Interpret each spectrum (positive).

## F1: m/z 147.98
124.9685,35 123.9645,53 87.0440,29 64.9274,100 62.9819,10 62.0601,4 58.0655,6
Likely inorganic or metal-containing ion. Confidence 0.80. RT 9.9 min.

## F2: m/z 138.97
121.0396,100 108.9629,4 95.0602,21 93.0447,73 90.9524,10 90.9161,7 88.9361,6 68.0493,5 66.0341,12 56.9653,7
No annotation. RT 10.0 min.

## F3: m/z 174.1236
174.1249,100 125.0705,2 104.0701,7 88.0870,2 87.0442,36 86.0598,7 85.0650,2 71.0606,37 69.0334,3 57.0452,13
By mass alone: 88.0870 C3H10N3+, 87.0442 C4H7O2+, 86.0598 C4H8NO+, 71.0606 C3H7N2+, 69.0334 C4H5O+, 57.0452 C2H5N2+. RT 9.9 min.

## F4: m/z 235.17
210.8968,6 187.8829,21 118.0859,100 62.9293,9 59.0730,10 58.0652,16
Possibly a dimer of the ion at 118.0859. By mass alone: 58.0652 C3H8N+. RT 10.0 min.

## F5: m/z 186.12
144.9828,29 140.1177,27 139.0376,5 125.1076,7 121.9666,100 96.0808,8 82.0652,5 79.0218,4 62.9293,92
By mass alone: 125.1076 C7H13N2+. RT 10.0 min.

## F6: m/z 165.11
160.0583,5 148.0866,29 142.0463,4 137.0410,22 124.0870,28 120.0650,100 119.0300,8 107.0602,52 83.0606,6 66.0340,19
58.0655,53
By mass alone: 83.0606 C4H7N2+, 58.0655 C3H8N+. RT 10.0 min.

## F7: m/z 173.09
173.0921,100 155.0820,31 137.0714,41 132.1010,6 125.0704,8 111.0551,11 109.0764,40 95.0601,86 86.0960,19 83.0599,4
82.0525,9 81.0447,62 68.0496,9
By mass alone: 111.0551 C5H7N2O+, 95.0601 C5H7N2+, 86.0960 C5H12N+. RT 10.0 min.

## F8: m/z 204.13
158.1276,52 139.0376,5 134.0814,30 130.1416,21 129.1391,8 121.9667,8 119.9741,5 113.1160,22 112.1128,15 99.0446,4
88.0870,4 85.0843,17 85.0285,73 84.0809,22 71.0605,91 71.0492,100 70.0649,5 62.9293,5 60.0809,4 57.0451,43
By mass alone: 129.1391 C7H17N2+, 57.0451 C2H5N2+. RT 10.0 min.

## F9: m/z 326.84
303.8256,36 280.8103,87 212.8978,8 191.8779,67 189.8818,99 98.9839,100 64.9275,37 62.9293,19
Likely inorganic or metal-containing ion. Confidence 0.80. RT 10.0 min.

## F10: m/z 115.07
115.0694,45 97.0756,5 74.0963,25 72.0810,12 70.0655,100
Unknown. RT 9.9 min.

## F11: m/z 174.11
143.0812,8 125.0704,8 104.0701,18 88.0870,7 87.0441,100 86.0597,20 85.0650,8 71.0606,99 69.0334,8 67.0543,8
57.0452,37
By mass alone: 143.0812 C6H11N2O2+. RT 10.0 min.

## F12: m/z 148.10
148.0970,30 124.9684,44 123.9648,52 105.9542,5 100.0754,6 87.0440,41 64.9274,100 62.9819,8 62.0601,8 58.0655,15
Unknown. RT 10.0 min.

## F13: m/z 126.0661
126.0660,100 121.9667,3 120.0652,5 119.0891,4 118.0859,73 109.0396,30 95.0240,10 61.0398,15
By mass alone: 109.0396 C5H5N2O+, 95.0240 C4H3N2O+. RT 10.0 min.

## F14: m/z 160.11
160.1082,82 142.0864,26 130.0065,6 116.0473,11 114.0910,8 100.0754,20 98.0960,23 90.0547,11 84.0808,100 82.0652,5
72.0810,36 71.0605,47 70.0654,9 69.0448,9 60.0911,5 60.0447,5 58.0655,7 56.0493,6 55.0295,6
By mass alone: 84.0808 C5H10N+, 82.0652 C5H8N+, 72.0810 C4H10N+, 71.0605 C3H7N2+, 70.0654 C4H8N+, 69.0448 C3H5N2+, 58.0655 C3H8N+, 56.0493 C3H6N+, 55.0295 C2H3N2+. RT 10.0 min.

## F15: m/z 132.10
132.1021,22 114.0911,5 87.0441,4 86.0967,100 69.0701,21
By mass alone: 114.0911 C6H12NO+. RT 10.0 min.

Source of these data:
Source: Homo sapiens
Instrument: Q Exactive
Method: pHILIC, Q Exactive, positive mode MS/MS
Material: urine
Clinical group: resistant hypertension patients
Extract: chloroform/methanol/water (1:3:1)
Smoking: NonSmoker
Title: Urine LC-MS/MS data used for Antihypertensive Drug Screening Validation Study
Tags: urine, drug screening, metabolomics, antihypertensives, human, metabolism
